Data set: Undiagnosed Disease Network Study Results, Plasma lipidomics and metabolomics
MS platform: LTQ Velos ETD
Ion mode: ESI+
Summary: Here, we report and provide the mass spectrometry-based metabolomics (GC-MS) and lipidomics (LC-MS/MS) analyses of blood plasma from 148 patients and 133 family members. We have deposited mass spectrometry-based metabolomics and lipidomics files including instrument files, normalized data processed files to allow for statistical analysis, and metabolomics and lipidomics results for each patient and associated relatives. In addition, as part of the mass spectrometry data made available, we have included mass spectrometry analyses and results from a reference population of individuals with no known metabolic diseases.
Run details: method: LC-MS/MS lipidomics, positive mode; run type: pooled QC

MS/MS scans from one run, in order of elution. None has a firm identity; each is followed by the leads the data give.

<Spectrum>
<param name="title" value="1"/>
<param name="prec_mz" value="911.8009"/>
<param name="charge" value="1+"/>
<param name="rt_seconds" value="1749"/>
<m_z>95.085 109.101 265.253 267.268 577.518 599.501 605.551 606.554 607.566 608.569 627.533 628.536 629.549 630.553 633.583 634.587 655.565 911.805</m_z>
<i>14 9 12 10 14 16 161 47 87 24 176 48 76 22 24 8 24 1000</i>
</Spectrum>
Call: Likely formula C57H108O6 ([M+Na]+, ion C57H108NaO6+).

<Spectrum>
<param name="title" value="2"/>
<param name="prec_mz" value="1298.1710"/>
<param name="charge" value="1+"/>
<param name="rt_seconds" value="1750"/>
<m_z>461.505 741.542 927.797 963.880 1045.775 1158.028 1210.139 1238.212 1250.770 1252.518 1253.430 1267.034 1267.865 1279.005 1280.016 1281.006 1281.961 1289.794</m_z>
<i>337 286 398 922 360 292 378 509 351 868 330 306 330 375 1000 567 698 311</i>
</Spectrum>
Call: Best ion formula, uncertain: C90H153O4+. This ion alone may not settle the call.

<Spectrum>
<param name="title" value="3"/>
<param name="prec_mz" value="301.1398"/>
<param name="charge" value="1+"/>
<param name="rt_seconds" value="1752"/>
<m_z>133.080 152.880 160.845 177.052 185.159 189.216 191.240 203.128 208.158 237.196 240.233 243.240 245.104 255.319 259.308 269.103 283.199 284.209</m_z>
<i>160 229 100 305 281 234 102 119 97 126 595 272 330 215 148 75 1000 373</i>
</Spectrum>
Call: Best ion formula, uncertain: C16H22NaO4+. A better scan would help confirm this.

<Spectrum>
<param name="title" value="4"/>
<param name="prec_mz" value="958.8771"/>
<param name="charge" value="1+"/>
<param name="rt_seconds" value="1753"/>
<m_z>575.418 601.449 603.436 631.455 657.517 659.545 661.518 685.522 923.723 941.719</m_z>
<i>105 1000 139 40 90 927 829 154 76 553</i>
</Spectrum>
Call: Ion formula C61H116NO6+; adduct and structure open. A better scan would help confirm this. Some main peaks are unassigned, so the spectrum may be mixed.

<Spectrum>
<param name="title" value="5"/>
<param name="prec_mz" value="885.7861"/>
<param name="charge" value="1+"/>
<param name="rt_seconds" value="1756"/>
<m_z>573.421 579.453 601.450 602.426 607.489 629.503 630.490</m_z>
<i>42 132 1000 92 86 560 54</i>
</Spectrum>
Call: Ion formula C55H106NaO6+; adduct and structure open. A better scan would help confirm this. Some main peaks are unassigned, so the spectrum may be mixed.

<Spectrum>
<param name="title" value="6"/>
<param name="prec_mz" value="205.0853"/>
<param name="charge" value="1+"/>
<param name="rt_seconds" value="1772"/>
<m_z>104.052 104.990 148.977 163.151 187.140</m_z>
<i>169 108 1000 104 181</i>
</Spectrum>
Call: Best ion formula, uncertain: C12H13O3+. A better scan would help confirm this. Some main peaks are unassigned, so the spectrum may be mixed.

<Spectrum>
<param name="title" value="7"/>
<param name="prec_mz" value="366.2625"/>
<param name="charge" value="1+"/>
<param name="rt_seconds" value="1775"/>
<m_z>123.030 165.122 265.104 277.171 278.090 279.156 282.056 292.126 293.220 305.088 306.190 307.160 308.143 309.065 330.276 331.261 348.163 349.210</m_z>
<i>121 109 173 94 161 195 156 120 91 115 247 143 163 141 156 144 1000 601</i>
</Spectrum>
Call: Best ion formula, uncertain: C21H36NO4+. A better scan would help confirm this. Some main peaks are unassigned, so the spectrum may be mixed.

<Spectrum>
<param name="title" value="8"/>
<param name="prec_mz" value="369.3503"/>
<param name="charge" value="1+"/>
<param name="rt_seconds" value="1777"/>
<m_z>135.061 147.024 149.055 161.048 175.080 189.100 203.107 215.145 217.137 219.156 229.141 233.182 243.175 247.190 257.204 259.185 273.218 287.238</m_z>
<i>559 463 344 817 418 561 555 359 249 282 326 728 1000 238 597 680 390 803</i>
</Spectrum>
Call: Ion formula C27H45+; adduct and structure open. A better scan would help confirm this. Some main peaks are unassigned, so the spectrum may be mixed.
